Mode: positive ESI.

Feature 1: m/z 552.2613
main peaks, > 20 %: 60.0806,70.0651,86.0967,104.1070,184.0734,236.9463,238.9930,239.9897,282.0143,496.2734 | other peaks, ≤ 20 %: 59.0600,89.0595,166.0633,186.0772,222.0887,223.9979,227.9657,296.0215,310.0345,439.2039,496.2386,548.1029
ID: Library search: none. No formula scored well. Small ions: 104.1070 C5H14NO+, 89.0595 C4H9O2+, 86.0967 C5H12N+, 70.0651 C4H8N+, 60.0806 C3H10N+, 59.0600 C2H7N2+. Possible markers: 104.1070 (choline), 70.0651 (proline immonium).

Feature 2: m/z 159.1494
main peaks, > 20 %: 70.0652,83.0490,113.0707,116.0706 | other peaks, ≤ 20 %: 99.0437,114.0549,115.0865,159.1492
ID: Likely formula C8H18N2O ([M+H]+, ion C8H19N2O+).
Annotated peaks: 70.0652 C4H8N+; 83.0490 C5H7O+; 115.0865 C5H11N2O+; 159.1492 C8H19N2O+ (precursor)

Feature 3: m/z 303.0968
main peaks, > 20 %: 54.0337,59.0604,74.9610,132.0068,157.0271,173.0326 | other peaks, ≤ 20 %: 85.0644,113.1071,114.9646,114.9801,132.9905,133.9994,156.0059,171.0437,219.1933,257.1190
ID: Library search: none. Candidate ion formulas, none certain: C9H16N6O4P+ (score 0.16, explains 74%). Small ions: 113.1071 C6H13N2+, 59.0604 C2H7N2+, 54.0337 C3H4N+.
